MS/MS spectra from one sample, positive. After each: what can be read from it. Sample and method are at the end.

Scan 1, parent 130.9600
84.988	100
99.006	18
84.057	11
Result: Reads as inorganic or metal-containing ion. This scan alone may not settle the call. Estimated probability 0.78. RT 99 s.

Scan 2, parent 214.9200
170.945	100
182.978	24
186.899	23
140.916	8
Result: Reads as inorganic or metal-containing ion. This scan alone may not settle the call. Estimated probability 0.78. RT 96 s.

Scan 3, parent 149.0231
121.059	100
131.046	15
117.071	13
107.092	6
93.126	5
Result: Best ion formula, uncertain: C8H5O3+. This scan alone may not settle the call. Much of the strong signal is not assigned to this ion. RT 86 s.

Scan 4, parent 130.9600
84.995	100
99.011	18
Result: Reads as inorganic or metal-containing ion. This scan alone may not settle the call. Estimated probability 0.78. RT 101 s.

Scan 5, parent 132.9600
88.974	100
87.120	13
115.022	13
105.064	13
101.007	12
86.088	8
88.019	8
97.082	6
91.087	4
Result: Reads as inorganic or metal-containing ion. This scan alone may not settle the call. Estimated probability 0.78. RT 85 s.

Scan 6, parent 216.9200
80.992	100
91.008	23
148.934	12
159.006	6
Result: Reads as inorganic or metal-containing ion. This scan alone may not settle the call. Estimated probability 0.78. RT 105 s.

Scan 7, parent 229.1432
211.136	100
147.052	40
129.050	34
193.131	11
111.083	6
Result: Ion formula C12H21O4+; adduct and structure open. This scan alone may not settle the call. RT 83 s.

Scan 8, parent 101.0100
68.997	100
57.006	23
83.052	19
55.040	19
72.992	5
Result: Reads as inorganic or metal-containing ion. This scan alone may not settle the call. Estimated probability 0.78. RT 91 s.

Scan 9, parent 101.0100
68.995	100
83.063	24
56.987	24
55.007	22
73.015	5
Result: Reads as inorganic or metal-containing ion. This scan alone may not settle the call. Estimated probability 0.78. RT 90 s.

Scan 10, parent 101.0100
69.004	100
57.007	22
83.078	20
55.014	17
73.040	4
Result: Reads as inorganic or metal-containing ion. This scan alone may not settle the call. Estimated probability 0.78. RT 92 s.

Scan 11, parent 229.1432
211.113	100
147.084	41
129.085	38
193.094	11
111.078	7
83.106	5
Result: Best ion formula, uncertain: C12H21O4+. This scan alone may not settle the call. Much of the strong signal is not assigned to this ion. RT 85 s.

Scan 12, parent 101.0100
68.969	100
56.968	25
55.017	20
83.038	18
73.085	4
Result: Reads as inorganic or metal-containing ion. Estimated probability 0.80. RT 93 s.

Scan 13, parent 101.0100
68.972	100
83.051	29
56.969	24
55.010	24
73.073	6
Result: Reads as inorganic or metal-containing ion. This scan alone may not settle the call. Estimated probability 0.78. RT 89 s.

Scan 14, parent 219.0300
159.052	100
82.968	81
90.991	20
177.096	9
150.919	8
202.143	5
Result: Reads as inorganic or metal-containing ion. This scan alone may not settle the call. Estimated probability 0.78. RT 107 s.

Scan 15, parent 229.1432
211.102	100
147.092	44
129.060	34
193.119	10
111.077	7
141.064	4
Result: Best ion formula, uncertain: C12H21O4+. This scan alone may not settle the call. Much of the strong signal is not assigned to this ion. RT 86 s.

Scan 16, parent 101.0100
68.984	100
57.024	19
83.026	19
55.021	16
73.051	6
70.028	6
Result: Reads as inorganic or metal-containing ion. This scan alone may not settle the call. Estimated probability 0.78. RT 97 s.

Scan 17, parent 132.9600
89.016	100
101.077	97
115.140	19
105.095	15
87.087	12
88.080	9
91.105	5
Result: Reads as inorganic or metal-containing ion. This scan alone may not settle the call. Estimated probability 0.78. RT 86 s.

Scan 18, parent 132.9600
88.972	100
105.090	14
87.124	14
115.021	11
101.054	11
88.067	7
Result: Reads as inorganic or metal-containing ion. This scan alone may not settle the call. Estimated probability 0.78. RT 84 s.

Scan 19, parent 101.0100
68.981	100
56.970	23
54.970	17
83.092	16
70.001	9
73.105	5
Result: Reads as inorganic or metal-containing ion. This scan alone may not settle the call. Estimated probability 0.78. RT 98 s.

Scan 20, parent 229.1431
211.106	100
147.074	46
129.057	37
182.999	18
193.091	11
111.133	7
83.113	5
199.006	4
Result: Best ion formula, uncertain: C12H21O4+. This scan alone may not settle the call. Much of the strong signal is not assigned to this ion. RT 87 s.

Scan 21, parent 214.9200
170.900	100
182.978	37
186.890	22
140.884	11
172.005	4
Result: Reads as inorganic or metal-containing ion. This scan alone may not settle the call. Estimated probability 0.78. RT 95 s.

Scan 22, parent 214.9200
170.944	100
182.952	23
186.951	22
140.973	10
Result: Reads as inorganic or metal-containing ion. Estimated probability 0.65. RT 96 s.

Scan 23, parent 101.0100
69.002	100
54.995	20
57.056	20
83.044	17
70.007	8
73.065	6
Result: Reads as inorganic or metal-containing ion. This scan alone may not settle the call. Estimated probability 0.78. RT 99 s.

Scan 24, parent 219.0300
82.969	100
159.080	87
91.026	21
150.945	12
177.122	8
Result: Reads as inorganic or metal-containing ion. This scan alone may not settle the call. Estimated probability 0.78. RT 106 s.

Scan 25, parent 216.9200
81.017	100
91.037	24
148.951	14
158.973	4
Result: Reads as inorganic or metal-containing ion. This scan alone may not settle the call. Estimated probability 0.78. RT 106 s.

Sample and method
Organism: Homo sapiens
Acquired on: LTQ Orbitrap Velos (Thermo Scientific)
Sample metadata: material: maternal plasma
Study: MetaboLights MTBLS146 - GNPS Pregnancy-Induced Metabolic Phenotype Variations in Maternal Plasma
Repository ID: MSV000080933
